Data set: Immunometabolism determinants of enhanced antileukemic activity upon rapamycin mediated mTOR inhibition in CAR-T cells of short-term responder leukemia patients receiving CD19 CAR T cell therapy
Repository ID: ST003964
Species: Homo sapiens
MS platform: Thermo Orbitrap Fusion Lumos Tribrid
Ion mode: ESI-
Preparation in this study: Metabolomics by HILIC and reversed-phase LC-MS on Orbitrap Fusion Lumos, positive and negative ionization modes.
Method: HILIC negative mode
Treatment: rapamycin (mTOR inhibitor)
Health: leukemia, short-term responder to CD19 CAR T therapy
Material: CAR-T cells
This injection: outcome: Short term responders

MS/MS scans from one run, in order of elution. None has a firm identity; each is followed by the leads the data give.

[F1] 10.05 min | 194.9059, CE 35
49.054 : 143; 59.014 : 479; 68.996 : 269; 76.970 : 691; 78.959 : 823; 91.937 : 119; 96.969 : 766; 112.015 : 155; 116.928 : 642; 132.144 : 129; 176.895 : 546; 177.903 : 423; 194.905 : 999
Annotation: Reads as inorganic or metal-containing ion.

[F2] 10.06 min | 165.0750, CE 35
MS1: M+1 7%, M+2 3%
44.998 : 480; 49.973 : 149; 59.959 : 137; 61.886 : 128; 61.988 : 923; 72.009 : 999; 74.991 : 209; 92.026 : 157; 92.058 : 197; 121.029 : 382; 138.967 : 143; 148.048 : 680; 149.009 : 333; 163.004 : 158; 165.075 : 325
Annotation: Losses from the precursor: NH3 to 148.048. Formula: undetermined. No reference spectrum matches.

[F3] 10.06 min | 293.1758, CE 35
49.059 : 106; 52.976 : 89; 96.969 : 218; 112.985 : 339; 116.928 : 111; 136.089 : 496 [C9H12O-•]; 156.054 : 99; 176.929 : 307; 192.115 : 206 [C12H16O2-•]; 193.159 : 686 [C13H21O-]; 194.939 : 169; 214.913 : 551; 220.147 : 467 [C14H20O2-•]; 221.154 : 999 [C14H21O2- (loss of C3H4O2)]; 232.775 : 115; 232.924 : 597; 236.105 : 392 [C13H16O4-•]; 249.186 : 147 [C16H25O2- (loss of CO2)]; 274.880 : 112; 293.176 : 130 [C17H25O4- (precursor)]
Annotation: Likely formula C17H26O4 ([M-H]-, ion C17H25O4-). The spectrum may be mixed.
Ranked candidates for C17H26O4 [M-H]-: CC(C)(C)C1=CC(O)(CCC(=O)O)C=C(C(C)(C)C)C1=O: 0.23; 2-(3,5-ditert-butyl-4-hydroxyphenoxy)propanoic acid, CC(Oc1cc(C(C)(C)C)c(O)c(C(C)(C)C)c1)C(=O)O: 0.06; not listed: 0.71
